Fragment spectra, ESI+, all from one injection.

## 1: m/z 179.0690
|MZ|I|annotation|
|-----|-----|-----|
|133.061|110||
|161.057|999|C10H9O2+ loss of H2O|
|162.062|79||
|179.069|114|precursor|
Annotation: Tentatively 4-Methoxycinnamic acid, COc1ccc(C=CC(=O)O)cc1 or a related isomer (C10H10O3, [M+H]+). Likely class: Cinnamic acids and derivatives. Retention 313 s.
Structure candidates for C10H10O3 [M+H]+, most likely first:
- 4-Methoxycinnamic acid, COc1ccc(C=CC(=O)O)cc1: 0.36
- none of these: 0.64

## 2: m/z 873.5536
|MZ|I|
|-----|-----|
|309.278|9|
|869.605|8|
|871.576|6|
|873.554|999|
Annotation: Best ion formula, uncertain: C38H82NO20+. The selected precursor is its M+1 isotope peak. Retention 324 s.

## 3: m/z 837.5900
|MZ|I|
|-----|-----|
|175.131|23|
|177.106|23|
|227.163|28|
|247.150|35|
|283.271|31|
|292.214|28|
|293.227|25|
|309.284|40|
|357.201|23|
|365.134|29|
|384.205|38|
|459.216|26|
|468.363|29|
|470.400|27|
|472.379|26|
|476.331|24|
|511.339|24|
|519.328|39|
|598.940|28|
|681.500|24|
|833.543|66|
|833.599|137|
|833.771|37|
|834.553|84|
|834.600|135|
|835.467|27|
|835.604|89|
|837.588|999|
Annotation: Best ion formula, uncertain: C42H86NaO14+. Another ion of the same compound would help confirm this. Retention 335 s.

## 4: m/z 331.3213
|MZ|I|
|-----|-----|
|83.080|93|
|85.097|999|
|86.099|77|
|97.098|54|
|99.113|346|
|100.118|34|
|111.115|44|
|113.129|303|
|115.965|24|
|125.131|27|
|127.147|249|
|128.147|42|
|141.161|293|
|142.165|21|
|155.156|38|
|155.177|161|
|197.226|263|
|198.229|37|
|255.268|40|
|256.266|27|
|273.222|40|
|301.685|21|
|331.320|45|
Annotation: By mass alone: 155.177 C11H23+, 127.147 C9H19+. Retention 346 s.

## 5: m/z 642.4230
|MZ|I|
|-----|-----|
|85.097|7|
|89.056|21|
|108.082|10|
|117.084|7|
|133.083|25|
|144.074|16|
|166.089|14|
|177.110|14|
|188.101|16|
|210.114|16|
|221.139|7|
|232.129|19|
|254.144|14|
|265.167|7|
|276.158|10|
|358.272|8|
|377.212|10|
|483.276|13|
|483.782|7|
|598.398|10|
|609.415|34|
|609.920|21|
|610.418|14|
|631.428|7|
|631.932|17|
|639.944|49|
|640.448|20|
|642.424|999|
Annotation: By mass alone: 144.074 C5H10N3O2+, 108.082 C7H10N+. Retention 351 s.

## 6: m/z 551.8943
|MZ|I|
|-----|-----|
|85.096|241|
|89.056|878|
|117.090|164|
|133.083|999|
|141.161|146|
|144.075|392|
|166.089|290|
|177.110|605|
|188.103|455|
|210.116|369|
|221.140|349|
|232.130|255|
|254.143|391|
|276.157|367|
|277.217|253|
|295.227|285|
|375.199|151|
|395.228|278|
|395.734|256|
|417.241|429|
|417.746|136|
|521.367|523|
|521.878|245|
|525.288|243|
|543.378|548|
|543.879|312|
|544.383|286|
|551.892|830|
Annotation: By mass alone: 141.161 C10H21+. Retention 354 s.

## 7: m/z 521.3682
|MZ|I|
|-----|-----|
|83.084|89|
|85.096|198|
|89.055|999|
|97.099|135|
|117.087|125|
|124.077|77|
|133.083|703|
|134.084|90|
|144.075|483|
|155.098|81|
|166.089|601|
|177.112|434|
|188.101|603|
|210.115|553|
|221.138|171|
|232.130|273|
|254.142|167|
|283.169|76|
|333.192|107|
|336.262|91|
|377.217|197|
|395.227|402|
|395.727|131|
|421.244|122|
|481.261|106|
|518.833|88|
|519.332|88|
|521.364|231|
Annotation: By mass alone: 144.075 C5H10N3O2+, 124.077 C7H10NO+, 83.084 C6H11+. Retention 355 s.

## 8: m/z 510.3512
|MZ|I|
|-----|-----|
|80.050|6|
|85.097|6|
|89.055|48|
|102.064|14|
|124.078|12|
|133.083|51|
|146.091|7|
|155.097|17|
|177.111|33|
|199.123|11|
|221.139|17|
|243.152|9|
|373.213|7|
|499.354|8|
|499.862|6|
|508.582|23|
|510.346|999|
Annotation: By mass alone: 102.064 C3H8N3O+, 80.050 C5H6N+. Retention 355 s.

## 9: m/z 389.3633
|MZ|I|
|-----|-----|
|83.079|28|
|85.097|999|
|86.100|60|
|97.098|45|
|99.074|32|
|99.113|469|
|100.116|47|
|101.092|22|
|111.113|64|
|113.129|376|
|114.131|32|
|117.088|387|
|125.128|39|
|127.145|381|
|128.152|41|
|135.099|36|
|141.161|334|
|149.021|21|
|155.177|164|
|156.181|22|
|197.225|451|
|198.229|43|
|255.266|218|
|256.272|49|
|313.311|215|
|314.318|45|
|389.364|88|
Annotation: Best ion formula, uncertain: C23H49O4+. Some main peaks are unassigned, so the spectrum may be mixed. Retention 355 s.

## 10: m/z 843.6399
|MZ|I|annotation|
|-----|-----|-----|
|85.097|55||
|87.040|82||
|89.055|409||
|117.087|110||
|131.067|42||
|133.084|612|C6H13O3+|
|141.158|49||
|169.194|49|C12H25+|
|175.094|53||
|175.125|42||
|177.111|371|C8H17O4+|
|221.137|164|C10H21O5+|
|253.284|55||
|265.164|125|C12H25O6+|
|297.322|45||
|309.192|77|C14H29O7+|
|341.341|203|C22H45O2+|
|342.342|55||
|353.221|69|C27H29+|
|371.236|43|C27H31O+|
|385.370|139||
|397.249|81|C29H33O+|
|485.302|44||
|591.354|58|C26H55O14+|
|623.524|44||
|839.582|66||
|841.567|46||
|843.640|999|precursor|
Annotation: Tentatively CCCCCCCCCCCCCCCCCCOCCOCCOCCOCCOCCOCCOCCOCCOCCOCCOCCOCCOCCO or a related isomer (C44H90O14, [M+H]+). Retention 358 s.
Structure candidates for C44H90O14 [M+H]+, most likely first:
- CCCCCCCCCCCCCCCCCCOCCOCCOCCOCCOCCOCCOCCOCCOCCOCCOCCOCCOCCO: 0.24
- none of these: 0.76

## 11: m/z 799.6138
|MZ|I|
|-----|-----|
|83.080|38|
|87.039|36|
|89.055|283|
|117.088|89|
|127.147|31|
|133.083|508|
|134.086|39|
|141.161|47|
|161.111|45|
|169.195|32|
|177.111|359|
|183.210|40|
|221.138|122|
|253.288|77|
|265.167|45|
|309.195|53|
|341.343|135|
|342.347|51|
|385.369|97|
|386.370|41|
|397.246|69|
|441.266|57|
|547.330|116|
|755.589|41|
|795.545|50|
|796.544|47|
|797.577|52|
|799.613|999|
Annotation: Best ion formula, uncertain: C42H87O13+. Retention 359 s.

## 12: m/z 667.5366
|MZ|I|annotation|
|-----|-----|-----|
|85.097|90||
|89.055|547||
|97.098|70||
|99.113|47||
|113.130|35||
|117.088|81||
|127.147|40|C9H19+|
|133.082|660||
|134.086|51||
|169.195|58|C12H25+|
|177.110|488||
|183.208|45||
|221.139|128||
|253.289|77|C18H37+|
|265.166|99|C12H25O6+|
|283.176|34|C12H27O7+|
|297.313|43|C20H41O+|
|341.342|230|C22H45O2+|
|342.352|39||
|353.220|44||
|371.227|59|C16H35O9+|
|385.367|141|C24H49O3+|
|386.371|37||
|415.255|230|C18H39O10+|
|416.260|59||
|579.485|51|C32H67O8+ loss of C4H8O2|
|623.508|68|C34H71O9+ loss of C2H4O|
|667.537|999|precursor|
Annotation: Best ion formula, uncertain: C36H75O10+. Retention 362 s.

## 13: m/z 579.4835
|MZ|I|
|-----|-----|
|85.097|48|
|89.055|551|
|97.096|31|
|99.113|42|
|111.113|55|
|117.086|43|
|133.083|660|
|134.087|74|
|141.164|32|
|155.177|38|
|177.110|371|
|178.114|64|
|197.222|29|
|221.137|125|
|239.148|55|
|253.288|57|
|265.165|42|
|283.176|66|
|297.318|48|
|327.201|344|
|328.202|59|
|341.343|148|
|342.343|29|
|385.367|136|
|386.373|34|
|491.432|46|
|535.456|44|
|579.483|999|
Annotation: The ion is C32H67O8+. Retention 363 s.

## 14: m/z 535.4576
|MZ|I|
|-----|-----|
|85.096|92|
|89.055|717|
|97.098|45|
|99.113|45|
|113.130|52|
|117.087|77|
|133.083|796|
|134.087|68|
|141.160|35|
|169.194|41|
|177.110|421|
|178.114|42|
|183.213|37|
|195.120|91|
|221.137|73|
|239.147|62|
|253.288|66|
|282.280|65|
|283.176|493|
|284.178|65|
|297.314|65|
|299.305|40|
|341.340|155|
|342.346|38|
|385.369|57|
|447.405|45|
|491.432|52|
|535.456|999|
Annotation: Ion C30H63O7+, likely [M+H]+ of C30H62O7; structure open. Retention 364 s.

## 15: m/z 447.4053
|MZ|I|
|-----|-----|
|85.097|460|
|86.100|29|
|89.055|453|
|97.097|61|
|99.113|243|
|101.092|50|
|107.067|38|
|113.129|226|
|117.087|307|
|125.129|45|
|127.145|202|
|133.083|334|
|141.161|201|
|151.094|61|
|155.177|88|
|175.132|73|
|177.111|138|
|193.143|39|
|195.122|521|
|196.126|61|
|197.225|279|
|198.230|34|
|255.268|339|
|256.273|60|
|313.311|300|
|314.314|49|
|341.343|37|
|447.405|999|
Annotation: Ion C26H55O5+, likely [M+H]+ of C26H54O5; structure open. Retention 365 s.

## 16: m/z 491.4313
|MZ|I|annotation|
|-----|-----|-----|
|85.095|84||
|89.055|638||
|90.054|39||
|97.098|23||
|99.112|38||
|127.145|88||
|133.084|617||
|134.087|42||
|135.101|27|C6H15O3+|
|139.145|24||
|151.095|99|C6H15O4+|
|155.177|43||
|177.111|268||
|178.113|27||
|183.210|29|C13H27+|
|195.124|67|C8H19O5+|
|221.136|37||
|239.148|573|C10H23O6+|
|240.153|73||
|241.157|31||
|253.288|42|C18H37+|
|297.317|38|C20H41O+ loss of C8H18O5|
|341.340|101|C22H45O2+ loss of C6H14O4|
|385.375|40||
|403.386|22||
|429.376|25||
|447.404|42|C26H55O5+ loss of C2H4O|
|491.431|999|precursor|
Annotation: Ion C28H59O6+, likely [M+H]+ of C28H58O6; structure open. Likely class: Organooxygen compounds. Retention 366 s.
Structure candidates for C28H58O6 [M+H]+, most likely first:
- 2-[2-[2-[2-(2-octadecoxyethoxy)ethoxy]ethoxy]ethoxy]ethanol, CCCCCCCCCCCCCCCCCCOCCOCCOCCOCCOCCO: 0.46
- none of these: 0.54

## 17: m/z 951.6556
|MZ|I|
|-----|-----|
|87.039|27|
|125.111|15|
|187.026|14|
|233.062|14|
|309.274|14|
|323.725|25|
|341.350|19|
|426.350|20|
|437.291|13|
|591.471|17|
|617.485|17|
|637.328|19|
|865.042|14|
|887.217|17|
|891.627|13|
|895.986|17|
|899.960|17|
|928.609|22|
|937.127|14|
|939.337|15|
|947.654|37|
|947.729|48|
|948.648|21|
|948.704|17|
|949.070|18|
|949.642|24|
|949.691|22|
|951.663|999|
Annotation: Mass differences fit C2H4O2 to 891.627. Retention 369 s.

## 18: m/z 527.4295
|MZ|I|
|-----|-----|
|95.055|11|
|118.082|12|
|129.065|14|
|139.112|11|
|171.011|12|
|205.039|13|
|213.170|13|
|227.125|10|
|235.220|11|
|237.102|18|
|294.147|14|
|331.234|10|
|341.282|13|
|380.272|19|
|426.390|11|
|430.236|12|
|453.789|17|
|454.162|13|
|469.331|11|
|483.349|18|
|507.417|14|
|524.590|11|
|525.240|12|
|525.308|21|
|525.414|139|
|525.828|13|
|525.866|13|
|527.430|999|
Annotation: Best ion formula, uncertain: C29H60NaO6+. Another ion of the same compound would help confirm this. Retention 370 s.

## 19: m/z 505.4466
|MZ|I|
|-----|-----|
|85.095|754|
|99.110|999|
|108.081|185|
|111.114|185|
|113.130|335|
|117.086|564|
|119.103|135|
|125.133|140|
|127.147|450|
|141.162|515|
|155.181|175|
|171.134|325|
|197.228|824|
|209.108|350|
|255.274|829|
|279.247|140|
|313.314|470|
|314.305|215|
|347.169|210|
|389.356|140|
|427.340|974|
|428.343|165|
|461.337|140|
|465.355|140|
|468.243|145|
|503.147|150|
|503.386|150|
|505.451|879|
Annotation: By mass alone: 141.162 C10H21+, 127.147 C9H19+, 125.133 C9H17+, 113.130 C8H17+, 108.081 C7H10N+. Retention 372 s.

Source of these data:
Organism or sample type: Homo sapiens
Acquired on: maXis
Material: skin
Clinical group: healthy
Title: DrugMetabolism
